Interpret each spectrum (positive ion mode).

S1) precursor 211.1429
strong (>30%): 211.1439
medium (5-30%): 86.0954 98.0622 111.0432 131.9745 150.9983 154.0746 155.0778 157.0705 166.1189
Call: The ion is C11H19N2O2+. A better scan would help confirm this. Retention time: 4.5 min.

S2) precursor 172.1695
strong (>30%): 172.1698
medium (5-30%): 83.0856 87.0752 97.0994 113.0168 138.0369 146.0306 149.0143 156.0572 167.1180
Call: The ion is C10H22NO+. Retention time: 4.6 min.

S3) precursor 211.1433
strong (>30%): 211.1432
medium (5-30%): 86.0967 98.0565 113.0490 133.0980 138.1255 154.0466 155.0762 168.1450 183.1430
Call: Likely formula C11H18N2O2 ([M+H]+, ion C11H19N2O2+). Retention time: 4.3 min.

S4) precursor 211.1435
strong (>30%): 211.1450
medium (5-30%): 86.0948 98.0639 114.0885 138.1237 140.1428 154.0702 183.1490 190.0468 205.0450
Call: Best ion formula, uncertain: C11H19N2O2+. Retention time: 4.3 min.

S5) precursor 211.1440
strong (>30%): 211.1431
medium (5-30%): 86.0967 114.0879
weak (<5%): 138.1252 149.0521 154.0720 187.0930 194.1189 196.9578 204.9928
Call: Tentatively Cyclo(proline-leucine), CC(C)CC1NC(=O)C2CCCN2C1=O or a related isomer (C11H18N2O2, [M+H]+). Retention time: 4.7 min.

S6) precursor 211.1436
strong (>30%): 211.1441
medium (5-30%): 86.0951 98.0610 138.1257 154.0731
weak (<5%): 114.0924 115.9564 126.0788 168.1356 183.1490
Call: Tentatively Cyclo(proline-leucine), CC(C)CC1NC(=O)C2CCCN2C1=O or a related isomer (C11H18N2O2, [M+H]+). Retention time: 4.4 min.

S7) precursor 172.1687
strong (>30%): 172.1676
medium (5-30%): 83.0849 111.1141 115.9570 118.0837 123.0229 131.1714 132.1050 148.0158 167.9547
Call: Best ion formula, uncertain: C10H22NO+. A better scan would help confirm this. Retention time: 4.6 min.

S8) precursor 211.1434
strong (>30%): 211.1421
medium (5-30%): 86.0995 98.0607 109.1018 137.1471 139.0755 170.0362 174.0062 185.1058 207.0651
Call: Likely formula C11H18N2O2 ([M+H]+, ion C11H19N2O2+). Retention time: 4.7 min.

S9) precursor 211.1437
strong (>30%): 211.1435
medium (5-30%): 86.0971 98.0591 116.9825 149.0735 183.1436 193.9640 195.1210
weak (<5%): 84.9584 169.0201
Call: The ion is C11H19N2O2+. Retention time: 4.5 min.

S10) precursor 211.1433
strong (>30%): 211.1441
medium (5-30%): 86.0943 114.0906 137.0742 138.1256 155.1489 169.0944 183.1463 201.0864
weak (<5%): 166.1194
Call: The ion is C11H19N2O2+. Retention time: 4.4 min.

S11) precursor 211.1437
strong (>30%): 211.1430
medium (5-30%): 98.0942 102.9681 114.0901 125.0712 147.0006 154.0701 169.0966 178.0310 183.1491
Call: Tentatively Cyclo(proline-leucine), CC(C)CC1NC(=O)C2CCCN2C1=O or a related isomer (C11H18N2O2, [M+H]+). Retention time: 4.4 min.

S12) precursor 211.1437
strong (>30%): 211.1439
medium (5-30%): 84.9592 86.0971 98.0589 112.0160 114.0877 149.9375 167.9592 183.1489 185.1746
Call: Tentatively Cyclo(proline-leucine), CC(C)CC1NC(=O)C2CCCN2C1=O or a related isomer (C11H18N2O2, [M+H]+). Retention time: 4.3 min.

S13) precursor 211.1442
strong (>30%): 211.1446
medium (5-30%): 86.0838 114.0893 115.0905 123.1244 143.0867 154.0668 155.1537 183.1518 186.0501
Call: Likely formula C11H18N2O2 ([M+H]+, ion C11H19N2O2+). Retention time: 4.7 min.

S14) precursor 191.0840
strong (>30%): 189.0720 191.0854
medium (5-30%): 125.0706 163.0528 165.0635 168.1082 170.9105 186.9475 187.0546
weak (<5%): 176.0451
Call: Best ion formula, uncertain: C15H11+. A better scan would help confirm this. Retention time: 4.5 min.

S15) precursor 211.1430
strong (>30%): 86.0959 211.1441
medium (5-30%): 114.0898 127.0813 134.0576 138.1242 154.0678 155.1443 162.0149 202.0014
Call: Tentatively Cyclo(proline-leucine), CC(C)CC1NC(=O)C2CCCN2C1=O or a related isomer (C11H18N2O2, [M+H]+). Retention time: 4.6 min.

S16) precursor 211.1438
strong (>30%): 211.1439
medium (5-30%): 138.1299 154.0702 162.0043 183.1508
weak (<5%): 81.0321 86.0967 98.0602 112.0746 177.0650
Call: The ion is C11H19N2O2+. Retention time: 4.3 min.

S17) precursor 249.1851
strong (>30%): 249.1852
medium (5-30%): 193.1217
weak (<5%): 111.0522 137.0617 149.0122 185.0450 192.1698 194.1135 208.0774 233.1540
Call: The ion is C16H25O2+. A better scan would help confirm this. (p = 0.91). Retention time: 4.7 min.
Fragment ions: 193.1217 = C12H17O2+ (C4H8 lost); 233.1540 = C15H21O2+ (CH4 lost); 249.1852 = C16H25O2+ (precursor)

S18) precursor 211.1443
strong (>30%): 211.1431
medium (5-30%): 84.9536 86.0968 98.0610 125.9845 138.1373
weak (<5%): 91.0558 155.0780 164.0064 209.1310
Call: Likely formula C11H18N2O2 ([M+H]+, ion C11H19N2O2+). Retention time: 4.8 min.

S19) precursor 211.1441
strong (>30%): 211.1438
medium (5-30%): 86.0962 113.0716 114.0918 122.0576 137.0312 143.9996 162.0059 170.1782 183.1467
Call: The ion is C11H19N2O2+. Retention time: 4.7 min.

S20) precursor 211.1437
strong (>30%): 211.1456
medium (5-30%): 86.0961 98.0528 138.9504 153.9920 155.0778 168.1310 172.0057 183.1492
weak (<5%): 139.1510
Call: Losses from the precursor: CO to 183.1492. Small ions: 86.0961 C5H12N+. No formula scored well. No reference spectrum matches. Retention time: 4.7 min.

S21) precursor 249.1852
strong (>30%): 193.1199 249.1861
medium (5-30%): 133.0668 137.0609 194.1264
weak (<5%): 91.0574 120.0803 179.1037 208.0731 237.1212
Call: The ion is C16H25O2+. A better scan would help confirm this. Retention time: 4.7 min.

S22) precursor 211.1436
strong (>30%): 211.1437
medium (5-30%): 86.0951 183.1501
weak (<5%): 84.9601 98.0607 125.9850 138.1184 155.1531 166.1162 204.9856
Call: Likely formula C11H18N2O2 ([M+H]+, ion C11H19N2O2+). Class: Carboxylic acids and derivatives. (p = 0.71). Retention time: 4.3 min.
Fragment ions: 86.0951 = C5H12N+; 98.0607 = C5H8NO+; 155.1531 = C9H19N2+ (C2O2 lost); 183.1501 = C10H19N2O+ (CO lost); 211.1437 = C11H19N2O2+ (precursor)
Structure candidates for C11H18N2O2 [M+H]+, most likely first: Cyclo(proline-leucine), CC(C)CC1NC(=O)C2CCCN2C1=O: 11%; CCCCC1NC(=O)C2CCCN2C1=O: 9%; other: 80%

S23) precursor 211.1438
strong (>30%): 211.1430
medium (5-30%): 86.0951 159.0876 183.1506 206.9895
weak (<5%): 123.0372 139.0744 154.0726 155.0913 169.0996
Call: Likely formula C11H18N2O2 ([M+H]+, ion C11H19N2O2+). Retention time: 4.5 min.

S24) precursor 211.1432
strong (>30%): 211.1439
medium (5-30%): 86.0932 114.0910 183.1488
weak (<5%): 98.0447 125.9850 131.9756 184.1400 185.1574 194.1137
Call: Best ion formula, uncertain: C11H19N2O2+. Retention time: 4.5 min.

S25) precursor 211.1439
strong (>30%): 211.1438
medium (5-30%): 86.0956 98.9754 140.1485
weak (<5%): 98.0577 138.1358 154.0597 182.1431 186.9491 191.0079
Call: Likely formula C11H18N2O2 ([M+H]+, ion C11H19N2O2+). Retention time: 4.6 min.

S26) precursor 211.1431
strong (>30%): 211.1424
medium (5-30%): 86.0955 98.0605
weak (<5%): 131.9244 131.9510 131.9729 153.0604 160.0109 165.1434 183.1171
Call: The ion is C11H19N2O2+. A better scan would help confirm this. Retention time: 4.4 min.

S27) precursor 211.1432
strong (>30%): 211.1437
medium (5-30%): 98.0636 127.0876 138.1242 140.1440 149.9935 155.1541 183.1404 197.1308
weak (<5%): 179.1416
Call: The ion is C11H19N2O2+. A better scan would help confirm this. Retention time: 4.7 min.

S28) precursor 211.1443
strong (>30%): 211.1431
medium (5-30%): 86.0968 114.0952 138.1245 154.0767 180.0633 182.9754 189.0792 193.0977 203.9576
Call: Likely formula C11H18N2O2 ([M+H]+, ion C11H19N2O2+). Retention time: 4.3 min.

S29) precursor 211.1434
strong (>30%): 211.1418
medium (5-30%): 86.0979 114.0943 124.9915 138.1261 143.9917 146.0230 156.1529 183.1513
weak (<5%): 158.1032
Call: Best ion formula, uncertain: C11H19N2O2+. Retention time: 4.6 min.

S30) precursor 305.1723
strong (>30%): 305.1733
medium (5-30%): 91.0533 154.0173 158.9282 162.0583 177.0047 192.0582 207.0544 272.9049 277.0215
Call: Best ion formula, uncertain: C18H25O4+. This spectrum alone may not be enough to confirm it. Retention time: 4.3 min.

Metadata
Study organism: Homo sapiens
MS platform: maXis
Sample: setting: anaerobic; material: culture supernatant; method: C18 reverse phase, positive ESI, maXis Impact HD; strain: Propionibacterium acnes HL037PA1; extract: SPE, 100% methanol elution; medium: reinforced clostridial medium
Data set: HMP cultures full set
Keywords: bacteria, cultures, gut
